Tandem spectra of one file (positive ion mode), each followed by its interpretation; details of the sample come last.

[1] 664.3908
peaks = [(467.3003, 23, "C26H43O7+ loss of C6H15NO6"), (435.2741, 100), (409.2587, 40, "C23H37O6+"), (255.1593, 15, "C14H23O4+"), (173.1170, 7, "C9H17O3+"), (145.1014, 7, "C11H13+"), (137.0964, 6, "C9H13O+"), (135.1170, 34, "C10H15+"), (119.0858, 7, "C9H11+"), (109.1016, 29, "C8H13+"), (107.0860, 19, "C8H11+"), (97.0654, 8, "C6H9O+"), (95.0860, 9, "C7H11+"), (93.0705, 24, "C7H9+"), (91.0548, 12, "C7H7+"), (81.0706, 14, "C6H9+"), (79.0551, 20, "C6H7+"), (71.0500, 14, "C4H7O+"), (69.0706, 6, "C5H9+"), (67.0551, 52, "C5H7+"), (57.0343, 9, "C3H5O+"), (55.0551, 6, "C4H7+")]
Call: Composition C32H58NO13+; not identified further. CE 27.5.

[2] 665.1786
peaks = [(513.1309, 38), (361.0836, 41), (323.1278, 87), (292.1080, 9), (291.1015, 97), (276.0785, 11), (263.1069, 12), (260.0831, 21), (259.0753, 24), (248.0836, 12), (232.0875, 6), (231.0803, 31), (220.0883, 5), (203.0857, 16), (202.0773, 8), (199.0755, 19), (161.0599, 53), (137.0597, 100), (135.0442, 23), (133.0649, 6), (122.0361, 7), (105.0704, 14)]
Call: Small ions: 105.0704 C8H9+. Candidate ion formulas, none certain: C24H33N4O18+ (score 0.14, explains 100%); C34H34O12P+ (score 0.14, explains 100%). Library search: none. CE 27.5.

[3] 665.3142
peaks = [(665.3135, 100, "C32H50NaO13+ (precursor)"), (467.1887, 5, "C21H32NaO10+ loss of C11H18O3"), (439.1940, 8, "C20H32NaO9+"), (243.0842, 1, "C9H16NaO6+"), (163.1118, 2, "C11H15O+"), (145.1015, 2, "C11H13+"), (135.1169, 5, "C10H15+"), (107.0861, 2, "C8H11+"), (101.0236, 2, "C4H5O3+"), (97.0289, 4, "C5H5O2+"), (93.0704, 4, "C7H9+"), (91.0546, 1, "C7H7+"), (91.0395, 2, "C3H7O3+"), (85.0290, 4, "C4H5O2+"), (81.0706, 2, "C6H9+"), (81.0342, 2, "C5H5O+"), (79.0549, 3, "C6H7+"), (73.0292, 3, "C3H5O2+"), (69.0343, 2, "C4H5O+"), (67.0550, 3, "C5H7+"), (61.0293, 3, "C2H5O2+"), (57.0344, 2, "C3H5O+")]
Call: Tentative composition C32H50NaO13+. CE 27.5.

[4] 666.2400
peaks = [(323.1280, 22, "C20H19O4+"), (311.1277, 53, "C19H19O4+"), (291.1009, 7, "C19H15O3+"), (279.1018, 15, "C18H15O3+"), (251.1068, 20, "C17H15O2+"), (247.0758, 7, "C17H11O2+"), (219.0804, 14, "C16H11O+"), (191.0855, 7, "C15H11+"), (187.0756, 9, "C12H11O2+"), (175.0754, 26, "C11H11O2+"), (161.0598, 13, "C10H9O2+"), (145.0496, 7, "C6H9O4+"), (137.0598, 100, "C8H9O2+"), (127.0392, 13, "C6H7O3+"), (122.0365, 6), (109.0288, 8, "C6H5O2+"), (105.0704, 6, "C8H9+"), (97.0288, 6, "C5H5O2+"), (87.0084, 6, "C3H3O3+"), (85.0291, 18, "C4H5O2+"), (81.0342, 7, "C5H5O+"), (69.0343, 8, "C4H5O+")]
Call: Tentative composition C31H40NO15+. CE 27.5.

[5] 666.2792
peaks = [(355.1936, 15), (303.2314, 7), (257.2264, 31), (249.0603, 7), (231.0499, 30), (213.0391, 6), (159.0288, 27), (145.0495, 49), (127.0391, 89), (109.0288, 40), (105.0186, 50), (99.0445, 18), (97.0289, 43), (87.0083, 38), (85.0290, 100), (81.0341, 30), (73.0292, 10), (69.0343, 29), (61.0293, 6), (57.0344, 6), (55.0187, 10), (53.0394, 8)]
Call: Small ions: 159.0288 C6H7O5+, 145.0495 C6H9O4+, 127.0391 C6H7O3+, 109.0288 C6H5O2+, 105.0186 C3H5O4+, 99.0445 C5H7O2+, 97.0289 C5H5O2+, 87.0083 C3H3O3+, 85.0290 C4H5O2+. Formula: undetermined. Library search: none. CE 27.5.

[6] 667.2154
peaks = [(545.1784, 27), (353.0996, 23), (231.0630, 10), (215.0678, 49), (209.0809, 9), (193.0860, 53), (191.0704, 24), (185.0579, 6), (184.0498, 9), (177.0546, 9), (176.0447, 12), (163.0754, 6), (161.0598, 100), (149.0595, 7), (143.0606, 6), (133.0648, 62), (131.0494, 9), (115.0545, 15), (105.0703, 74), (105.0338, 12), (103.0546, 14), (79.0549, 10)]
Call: Small ions: 143.0606 C9H7N2+, 115.0545 C9H7+, 105.0703 C8H9+, 103.0546 C8H7+. Candidate ion formulas, none certain: C36H36NaO11+ (score 0.21, explains 97%). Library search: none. CE 27.5.

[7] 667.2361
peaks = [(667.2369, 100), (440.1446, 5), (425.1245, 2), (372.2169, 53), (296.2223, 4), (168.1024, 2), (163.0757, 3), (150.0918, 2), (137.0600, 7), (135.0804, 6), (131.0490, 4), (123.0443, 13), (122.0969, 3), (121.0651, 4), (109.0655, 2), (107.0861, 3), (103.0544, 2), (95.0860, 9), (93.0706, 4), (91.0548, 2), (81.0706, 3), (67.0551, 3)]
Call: Small ions: 137.0600 C8H9O2+, 135.0804 C9H11O+, 123.0443 C7H7O2+, 121.0651 C8H9O+, 107.0861 C8H11+, 95.0860 C7H11+. Formula: undetermined. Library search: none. CE 27.5.

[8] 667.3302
peaks = [(667.3299, 100, "C32H52NaO13+ (precursor)"), (469.2043, 8, "C21H34NaO10+ loss of C11H18O3"), (439.1940, 5, "C20H32NaO9+"), (243.0847, 2, "C9H16NaO6+"), (221.1154, 1, "C11H18NaO3+"), (135.1169, 2, "C10H15+"), (127.0393, 1, "C6H7O3+"), (119.0858, 1, "C9H11+"), (97.0289, 3, "C5H5O2+"), (95.0499, 1, "C6H7O+"), (93.0705, 2, "C7H9+"), (91.0550, 2, "C7H7+"), (91.0396, 2, "C3H7O3+"), (85.0292, 4, "C4H5O2+"), (81.0704, 2, "C6H9+"), (81.0342, 3, "C5H5O+"), (79.0549, 2, "C6H7+"), (73.0292, 2, "C3H5O2+"), (69.0344, 2, "C4H5O+"), (67.0549, 2, "C5H7+"), (61.0292, 3, "C2H5O2+"), (57.0343, 2, "C3H5O+")]
Call: C32H52NaO13+; most likely C32H52O13 as [M+Na]+. No structure assigned. CE 27.5.

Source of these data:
Species named by the depositors: Stemona japonica
MS platform: Q Exactive
Study: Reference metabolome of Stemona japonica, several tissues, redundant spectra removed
